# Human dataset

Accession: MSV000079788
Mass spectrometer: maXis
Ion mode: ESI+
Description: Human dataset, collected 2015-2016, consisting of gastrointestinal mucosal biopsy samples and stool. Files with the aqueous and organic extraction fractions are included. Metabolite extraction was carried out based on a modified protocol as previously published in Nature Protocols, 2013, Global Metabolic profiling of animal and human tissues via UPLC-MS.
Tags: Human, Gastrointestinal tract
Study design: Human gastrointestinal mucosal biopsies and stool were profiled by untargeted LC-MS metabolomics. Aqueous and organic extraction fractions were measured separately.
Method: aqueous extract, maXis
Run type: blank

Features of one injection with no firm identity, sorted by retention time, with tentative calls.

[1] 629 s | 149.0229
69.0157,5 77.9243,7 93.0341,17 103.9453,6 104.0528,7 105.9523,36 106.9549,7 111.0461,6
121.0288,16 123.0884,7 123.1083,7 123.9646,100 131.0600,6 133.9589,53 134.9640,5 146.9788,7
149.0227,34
Reads as inorganic or metal-containing ion. (p = 0.80)

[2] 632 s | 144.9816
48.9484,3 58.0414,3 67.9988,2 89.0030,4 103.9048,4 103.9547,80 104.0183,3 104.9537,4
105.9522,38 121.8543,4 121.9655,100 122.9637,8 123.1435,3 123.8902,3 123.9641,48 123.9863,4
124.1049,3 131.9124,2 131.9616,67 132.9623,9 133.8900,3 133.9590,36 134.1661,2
Reads as inorganic or metal-containing ion. (p = 0.80)

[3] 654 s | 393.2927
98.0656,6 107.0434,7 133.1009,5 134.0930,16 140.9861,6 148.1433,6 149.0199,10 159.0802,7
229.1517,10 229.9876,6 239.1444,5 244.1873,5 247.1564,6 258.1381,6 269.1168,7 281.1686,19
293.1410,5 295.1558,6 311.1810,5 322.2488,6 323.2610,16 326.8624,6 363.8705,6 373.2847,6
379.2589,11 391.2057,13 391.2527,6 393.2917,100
Neutral losses: HF to 373.2847.

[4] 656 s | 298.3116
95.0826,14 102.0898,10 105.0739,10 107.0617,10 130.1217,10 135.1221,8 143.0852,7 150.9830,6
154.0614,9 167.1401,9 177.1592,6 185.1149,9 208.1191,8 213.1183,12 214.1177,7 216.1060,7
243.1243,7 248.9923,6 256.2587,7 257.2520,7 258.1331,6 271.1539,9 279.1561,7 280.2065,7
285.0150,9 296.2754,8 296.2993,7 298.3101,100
Best ion formula, uncertain: C19H40NO+. The call may need more than this one scan.

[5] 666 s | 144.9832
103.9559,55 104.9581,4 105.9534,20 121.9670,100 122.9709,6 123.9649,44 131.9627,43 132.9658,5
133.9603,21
Reads as inorganic or metal-containing ion. (p = 0.80)

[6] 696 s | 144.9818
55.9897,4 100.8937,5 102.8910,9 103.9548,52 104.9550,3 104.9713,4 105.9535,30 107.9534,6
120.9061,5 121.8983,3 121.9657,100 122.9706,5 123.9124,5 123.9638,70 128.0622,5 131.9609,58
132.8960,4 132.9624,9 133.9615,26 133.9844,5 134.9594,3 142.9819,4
Reads as inorganic or metal-containing ion. (p = 0.80)

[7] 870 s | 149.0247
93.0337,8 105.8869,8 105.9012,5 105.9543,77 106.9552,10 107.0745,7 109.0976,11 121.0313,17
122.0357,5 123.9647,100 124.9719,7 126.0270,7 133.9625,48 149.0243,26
Reads as inorganic or metal-containing ion. (p = 0.80)

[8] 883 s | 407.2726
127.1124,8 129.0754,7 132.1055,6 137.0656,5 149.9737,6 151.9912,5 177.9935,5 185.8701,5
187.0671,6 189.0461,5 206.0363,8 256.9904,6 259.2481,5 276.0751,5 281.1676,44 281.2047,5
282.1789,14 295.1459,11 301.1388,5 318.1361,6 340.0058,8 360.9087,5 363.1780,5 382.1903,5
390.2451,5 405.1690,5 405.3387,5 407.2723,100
Neutral losses: NH3 to 390.2451.

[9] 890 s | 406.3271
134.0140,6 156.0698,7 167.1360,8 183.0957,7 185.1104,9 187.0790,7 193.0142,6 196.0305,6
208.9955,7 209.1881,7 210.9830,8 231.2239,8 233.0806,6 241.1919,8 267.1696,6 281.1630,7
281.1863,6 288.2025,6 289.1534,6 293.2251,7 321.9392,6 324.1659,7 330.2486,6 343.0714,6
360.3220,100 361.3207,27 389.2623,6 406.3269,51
Candidate ion formulas, none certain: C25H44NO3+, score 0.19. Neutral losses: CH2O2 to 360.3220.

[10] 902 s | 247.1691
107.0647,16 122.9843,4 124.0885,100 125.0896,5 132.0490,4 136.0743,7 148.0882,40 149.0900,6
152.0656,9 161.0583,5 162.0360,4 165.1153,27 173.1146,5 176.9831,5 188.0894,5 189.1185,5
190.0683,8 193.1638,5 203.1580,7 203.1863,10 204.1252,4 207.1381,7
Best ion formula, uncertain: C16H23O2+. (p = 0.88).
Peak formulas, by exact mass: 207.1381: C13H19O2+ | 161.0583: C10H9O2+

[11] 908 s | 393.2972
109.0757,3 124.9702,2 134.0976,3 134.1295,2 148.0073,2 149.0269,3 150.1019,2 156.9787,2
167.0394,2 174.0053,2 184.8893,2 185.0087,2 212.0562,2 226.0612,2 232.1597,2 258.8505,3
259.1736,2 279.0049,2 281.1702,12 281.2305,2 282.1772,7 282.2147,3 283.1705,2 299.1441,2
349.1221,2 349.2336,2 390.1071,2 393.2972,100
[M+Na]+ of C22H42O4; a weak lead is Di(2-ethylhexyl) adipate, CCCCC(CC)COC(=O)CCCCC(=O)OCC(CC)CCCC or something close to it.

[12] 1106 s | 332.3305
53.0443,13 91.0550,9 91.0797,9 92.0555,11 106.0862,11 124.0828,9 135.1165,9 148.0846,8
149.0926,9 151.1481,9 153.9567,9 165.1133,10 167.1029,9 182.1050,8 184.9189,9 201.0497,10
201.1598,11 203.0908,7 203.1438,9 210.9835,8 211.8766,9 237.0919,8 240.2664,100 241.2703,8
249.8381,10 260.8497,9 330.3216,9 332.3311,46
[M]+ of C23H42N; a weak lead is Benzyl-dimethyl-tetradecylammonium, CCCCCCCCCCCCCC[N+](C)(C)Cc1ccccc1 or something close to it. (p = 0.58).
Structure candidates, most likely first: Benzyl-dimethyl-tetradecylammonium, CCCCCCCCCCCCCC[N+](C)(C)Cc1ccccc1 as [M]+ (0.58) | N-benzylhexadecan-1-amine, CCCCCCCCCCCCCCCCNCc1ccccc1 as [M+H]+ (0.14) | Piptamine(antibiotic), CCCCCCCCCCCCCCCN(C)Cc1ccccc1 as [M+H]+ (0.04) | not listed (0.24)
Peak formulas, by exact mass: 332.3311: C23H42N+ (precursor) | 240.2664: C16H34N+ | 151.1481: C11H19+ | 135.1165: C10H15+ | 91.0550: C7H7+

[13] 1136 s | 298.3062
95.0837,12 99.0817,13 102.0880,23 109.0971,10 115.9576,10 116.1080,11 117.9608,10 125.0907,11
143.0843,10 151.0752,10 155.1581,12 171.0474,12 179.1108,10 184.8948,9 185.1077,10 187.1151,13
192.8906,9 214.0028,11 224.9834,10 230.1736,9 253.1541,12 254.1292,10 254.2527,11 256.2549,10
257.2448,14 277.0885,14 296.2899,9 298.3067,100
Not annotated.

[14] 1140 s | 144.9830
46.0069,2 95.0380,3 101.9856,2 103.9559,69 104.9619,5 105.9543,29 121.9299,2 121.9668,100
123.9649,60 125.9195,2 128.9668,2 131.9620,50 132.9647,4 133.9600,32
Reads as inorganic or metal-containing ion. (p = 0.80)

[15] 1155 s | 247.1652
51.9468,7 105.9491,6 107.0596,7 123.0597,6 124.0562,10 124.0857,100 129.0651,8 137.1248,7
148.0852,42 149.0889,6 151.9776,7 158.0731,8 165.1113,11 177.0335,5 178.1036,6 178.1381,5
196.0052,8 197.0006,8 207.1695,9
Best ion formula, uncertain: C12H19N6+. (p = 0.59).
Peak formulas, by exact mass: 148.0852: C8H10N3+ | 124.0857: C6H10N3+ | 107.0596: C6H7N2+

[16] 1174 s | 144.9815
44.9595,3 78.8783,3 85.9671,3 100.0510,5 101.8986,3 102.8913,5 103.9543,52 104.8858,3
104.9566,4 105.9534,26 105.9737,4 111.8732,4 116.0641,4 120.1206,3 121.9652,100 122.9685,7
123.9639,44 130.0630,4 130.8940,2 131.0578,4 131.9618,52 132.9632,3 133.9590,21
Reads as inorganic or metal-containing ion. (p = 0.80)
